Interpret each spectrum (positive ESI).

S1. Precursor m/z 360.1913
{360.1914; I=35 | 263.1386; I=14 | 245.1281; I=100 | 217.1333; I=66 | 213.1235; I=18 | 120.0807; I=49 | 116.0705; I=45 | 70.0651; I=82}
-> Likely Phe-Pro-Pro, NC(Cc1ccccc1)C(=O)N1CCCC1C(=O)N1CCCC1C(=O)O or a close isomer (C19H25N3O4, [M+H]+). Observed at 138 s.
Possible structures for C19H25N3O4 [M+H]+ (probability): Phe-Pro-Pro, NC(Cc1ccccc1)C(=O)N1CCCC1C(=O)N1CCCC1C(=O)O (0.75); not listed (0.25)
Peaks: 70.0651: C4H8N+; 116.0705: C5H10NO2+; 120.0807: C8H10N+; 213.1235: C10H17N2O3+ (C9H9NO lost); 217.1333: C13H17N2O+ (C6H9NO3 lost); 245.1281: C14H17N2O2+ (C5H9NO2 lost); 263.1386: C14H19N2O3+ (C5H7NO lost); 360.1914: C19H26N3O4+ precursor

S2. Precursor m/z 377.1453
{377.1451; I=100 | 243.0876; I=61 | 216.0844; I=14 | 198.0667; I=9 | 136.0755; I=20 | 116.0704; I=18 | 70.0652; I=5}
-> [M+H]+ of C17H20N4O6; best candidate, uncertain: Riboflavin, Cc1cc2nc3c(=O)[nH]c(=O)nc-3n(CC(O)C(O)C(O)CO)c2cc1C. Observed at 245 s.
Possible structures for C17H20N4O6 [M+H]+ (probability): Riboflavin, Cc1cc2nc3c(=O)[nH]c(=O)nc-3n(CC(O)C(O)C(O)CO)c2cc1C (0.69); Cc1cc2nc3[nH]c(=O)n(CC(O)C(O)C(O)CO)c(=O)c3nc2cc1C (0.10); Cc1cccc2c1nc1c(=O)n(C)c(=O)nc-1n2CC(O)C(O)C(O)CO (0.05); Cc1cc2nc(-c3nnco3)c(=O)n(CC(O)C(O)C(O)CO)c2cc1C (0.04); not listed (0.12)
Peaks: 70.0652: C4H8N+; 116.0704: C5H10NO2+; 136.0755: C8H10NO+; 198.0667: C11H8N3O+ (C6H13NO5 lost); 216.0844: C7H12N4O4+•; 243.0876: C12H11N4O2+ (C5H10O4 lost); 377.1451: C17H21N4O6+ precursor

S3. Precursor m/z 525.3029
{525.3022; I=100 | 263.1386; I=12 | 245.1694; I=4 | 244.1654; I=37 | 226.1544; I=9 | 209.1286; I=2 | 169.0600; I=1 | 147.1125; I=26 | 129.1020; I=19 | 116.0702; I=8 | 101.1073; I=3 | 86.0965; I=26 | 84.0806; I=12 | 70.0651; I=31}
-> Best ion formula, uncertain: C24H41N6O7+. Observed at 171 s.
Peaks: 70.0651: C4H8N+; 84.0806: C5H10N+; 86.0965: C5H12N+; 101.1073: C5H13N2+; 116.0702: C5H10NO2+; 129.1020: C6H13N2O+; 147.1125: C6H15N2O2+; 209.1286: C11H17N2O2+; 226.1544: C11H20N3O2+; 244.1654: C11H22N3O3+; 263.1386: C14H19N2O3+; 525.3022: C24H41N6O7+ precursor

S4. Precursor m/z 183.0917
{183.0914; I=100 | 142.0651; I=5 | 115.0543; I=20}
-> [M+H]+ of C12H10N2; a weak lead is Harman, Cc1nccc2c1[nH]c1ccccc12 or something close to it. Observed at 215 s.
Possible structures for C12H10N2 [M+H]+ (probability): Harman, Cc1nccc2c1[nH]c1ccccc12 (0.27); 2-methyl-1H-benzo[f]benzimidazole, Cc1nc2cc3ccccc3cc2[nH]1 (0.10); 2-methyl-3H-benzo[e]benzimidazole, Cc1nc2c(ccc3ccccc32)[nH]1 (0.08); Marinoquinoline A, Cc1nc2ccccc2c2cc[nH]c12 (0.03); not listed (0.52)
Peaks: 115.0543: C9H7+ (C3H4N2 lost); 142.0651: C10H8N+ (C2H3N lost); 183.0914: C12H11N2+ precursor

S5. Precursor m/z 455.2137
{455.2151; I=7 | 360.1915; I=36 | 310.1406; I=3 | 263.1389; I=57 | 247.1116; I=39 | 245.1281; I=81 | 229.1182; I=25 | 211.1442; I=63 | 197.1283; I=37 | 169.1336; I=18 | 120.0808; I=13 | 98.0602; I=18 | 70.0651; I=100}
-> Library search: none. Tentative formulas, best first: C20H31N4O8+, score 0.13. Fragments with one fitting formula: 169.1336 C9H17N2O+, 120.0808 C8H10N+, 98.0602 C5H8NO+, 70.0651 C4H8N+. Commonly read as 70.0651 (proline immonium), though other structures fit. Observed at 233 s.

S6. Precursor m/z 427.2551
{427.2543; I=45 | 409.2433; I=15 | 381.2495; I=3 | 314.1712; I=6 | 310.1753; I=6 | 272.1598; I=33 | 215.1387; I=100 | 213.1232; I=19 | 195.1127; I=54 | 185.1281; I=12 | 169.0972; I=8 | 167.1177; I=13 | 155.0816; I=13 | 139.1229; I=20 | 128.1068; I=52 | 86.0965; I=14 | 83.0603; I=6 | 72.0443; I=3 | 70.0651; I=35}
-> Likely formula C20H34N4O6 ([M+H]+, ion C20H35N4O6+). Observed at 245 s.
Possible structures for C20H34N4O6 [M+H]+ (probability): CC(=O)NC(CC(C)C)C(=O)NCC(=O)N1CCCC1C(=O)NC(C(=O)O)C(C)C (in silico) (0.12); not listed (0.88)
Peaks: 70.0651: C4H8N+; 83.0603: C4H7N2+; 86.0965: C5H12N+; 128.1068: C7H14NO+; 139.1229: C8H15N2+; 155.0816: C7H11N2O2+; 167.1177: C9H15N2O+; 169.0972: C8H13N2O2+; 185.1281: C9H17N2O2+; 195.1127: C10H15N2O2+; 213.1232: C10H17N2O3+; 215.1387: C10H19N2O3+; 272.1598: C12H22N3O4+ (C8H13NO2 lost); 310.1753: C15H24N3O4+ (C5H11NO2 lost); 314.1712: C14H24N3O5+ (C6H11NO lost); 427.2543: C20H35N4O6+ precursor

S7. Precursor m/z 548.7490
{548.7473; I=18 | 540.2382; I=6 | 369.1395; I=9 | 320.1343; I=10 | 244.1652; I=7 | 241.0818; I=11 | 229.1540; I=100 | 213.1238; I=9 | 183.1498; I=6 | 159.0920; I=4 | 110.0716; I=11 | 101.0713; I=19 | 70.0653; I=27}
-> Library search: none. No confident formula. Fragments with one fitting formula: 110.0716 C5H8N3+, 101.0713 C4H9N2O+, 70.0653 C4H8N+. Commonly read as 70.0653 (proline immonium), though other structures fit. Observed at 243 s.

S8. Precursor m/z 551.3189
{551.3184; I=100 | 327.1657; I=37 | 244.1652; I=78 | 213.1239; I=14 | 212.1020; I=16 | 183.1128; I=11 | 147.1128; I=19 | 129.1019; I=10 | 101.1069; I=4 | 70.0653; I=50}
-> Likely formula C26H42N6O7 ([M+H]+, ion C26H43N6O7+). Observed at 203 s.
Peaks: 70.0653: C4H8N+; 101.1069: C5H13N2+; 129.1019: C6H13N2O+; 147.1128: C6H15N2O2+; 183.1128: C9H15N2O2+; 213.1239: C10H17N2O3+; 244.1652: C11H22N3O3+; 327.1657: C14H23N4O5+; 551.3184: C26H43N6O7+ precursor

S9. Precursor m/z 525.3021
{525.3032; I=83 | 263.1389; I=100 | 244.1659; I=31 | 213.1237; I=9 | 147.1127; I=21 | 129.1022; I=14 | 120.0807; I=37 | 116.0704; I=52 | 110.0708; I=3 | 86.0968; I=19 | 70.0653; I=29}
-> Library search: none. Tentative formulas, best first: C24H41N6O7+, score 0.54. The first would be C24H40N6O7 as [M+H]+. Assuming C24H41N6O7+: fragment formulas: 263.1389 C14H19N2O3+, 244.1659 C11H22N3O3+, 213.1237 C10H17N2O3+, 147.1127 C6H15N2O2+, 129.1022 C6H13N2O+, 120.0807 C8H10N+, 116.0704 C5H10NO2+, 86.0968 C5H12N+, 70.0653 C4H8N+. Observed at 123 s.

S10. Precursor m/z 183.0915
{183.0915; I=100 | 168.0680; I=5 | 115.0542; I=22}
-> [M+H]+ of C12H10N2, probably Harman, Cc1nccc2c1[nH]c1ccccc12. Observed at 217 s.
Possible structures for C12H10N2 [M+H]+ (probability): Harman, Cc1nccc2c1[nH]c1ccccc12 (0.74); not listed (0.26)
Peaks: 115.0542: C9H7+ (C3H4N2 lost); 168.0680: C11H8N2+•; 183.0915: C12H11N2+ precursor

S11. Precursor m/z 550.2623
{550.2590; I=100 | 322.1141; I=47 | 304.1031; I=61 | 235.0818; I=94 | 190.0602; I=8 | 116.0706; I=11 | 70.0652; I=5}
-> Likely formula C24H35N7O8 ([M+H]+, ion C24H36N7O8+). A better scan would help confirm this. Observed at 149 s.
Peaks: 70.0652: C4H8N+; 116.0706: C5H10NO2+; 322.1141: C13H16N5O5+; 550.2590: C24H36N7O8+ precursor

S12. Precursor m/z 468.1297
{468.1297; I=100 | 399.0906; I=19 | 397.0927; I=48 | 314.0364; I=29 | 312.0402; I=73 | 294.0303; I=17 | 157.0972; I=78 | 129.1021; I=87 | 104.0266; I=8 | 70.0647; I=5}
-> Likely formula C18H27Cl2N3O7 ([M+H]+, ion C18H28Cl2N3O7+). Observed at 185 s.
Peaks: 70.0647: C4H8N+; 104.0266: C4H7ClN+; 129.1021: C6H13N2O+; 157.0972: C7H13N2O2+; 294.0303: C11H14Cl2NO4+ (C7H14N2O3 lost); 312.0402: C11H16Cl2NO5+ (C7H12N2O2 lost); 397.0927: C15H23Cl2N2O6+ (C3H5NO lost); 468.1297: C18H28Cl2N3O7+ precursor

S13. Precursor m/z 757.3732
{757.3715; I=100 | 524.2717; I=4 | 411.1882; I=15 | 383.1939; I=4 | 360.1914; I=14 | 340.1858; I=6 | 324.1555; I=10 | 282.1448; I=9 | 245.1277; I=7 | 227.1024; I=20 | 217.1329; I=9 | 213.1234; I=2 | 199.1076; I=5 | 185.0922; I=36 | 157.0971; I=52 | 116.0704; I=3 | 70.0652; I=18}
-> Likely formula C32H52N8O13 ([M+H]+, ion C32H53N8O13+). A better scan would help confirm this. Observed at 208 s.
Peaks: 70.0652: C4H8N+; 116.0704: C5H10NO2+; 157.0971: C7H13N2O2+; 185.0922: C8H13N2O3+; 199.1076: C9H15N2O3+; 213.1234: C10H17N2O3+; 217.1329: C13H17N2O+; 227.1024: C10H15N2O4+; 245.1277: C14H17N2O2+; 282.1448: C13H20N3O4+; 324.1555: C15H22N3O5+; 360.1914: C19H26N3O4+; 383.1939: C18H23N8O2+; 757.3715: C32H53N8O13+ precursor

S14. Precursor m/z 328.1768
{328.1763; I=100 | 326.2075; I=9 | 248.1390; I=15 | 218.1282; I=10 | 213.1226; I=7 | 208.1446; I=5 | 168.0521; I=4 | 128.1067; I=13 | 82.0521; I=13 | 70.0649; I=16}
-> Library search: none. No confident formula. Fragments with one fitting formula: 128.1067 C7H14NO+, 70.0649 C4H8N+. Commonly read as 70.0649 (proline immonium), though other structures fit. Observed at 236 s.

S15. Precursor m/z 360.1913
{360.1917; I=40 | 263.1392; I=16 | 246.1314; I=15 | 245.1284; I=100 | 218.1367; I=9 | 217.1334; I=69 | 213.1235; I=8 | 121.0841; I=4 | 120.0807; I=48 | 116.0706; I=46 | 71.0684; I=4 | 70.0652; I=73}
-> Likely Phe-Pro-Pro, NC(Cc1ccccc1)C(=O)N1CCCC1C(=O)N1CCCC1C(=O)O or a close isomer (C19H25N3O4, [M+H]+). Observed at 209 s.
Possible structures for C19H25N3O4 [M+H]+ (probability): Phe-Pro-Pro, NC(Cc1ccccc1)C(=O)N1CCCC1C(=O)N1CCCC1C(=O)O (0.75); not listed (0.25)
Peaks: 70.0652: C4H8N+; 116.0706: C5H10NO2+; 120.0807: C8H10N+; 213.1235: C10H17N2O3+ (C9H9NO lost); 217.1334: C13H17N2O+ (C6H9NO3 lost); 245.1284: C14H17N2O2+ (C5H9NO2 lost); 263.1392: C14H19N2O3+ (C5H7NO lost); 360.1917: C19H26N3O4+ precursor

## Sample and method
Sample origin: Burkholderia thailandensis
Instrument: impact II
Preparation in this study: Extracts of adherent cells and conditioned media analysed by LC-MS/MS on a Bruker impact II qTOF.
Strain: E264
Material: bacterial culture extract
Dataset: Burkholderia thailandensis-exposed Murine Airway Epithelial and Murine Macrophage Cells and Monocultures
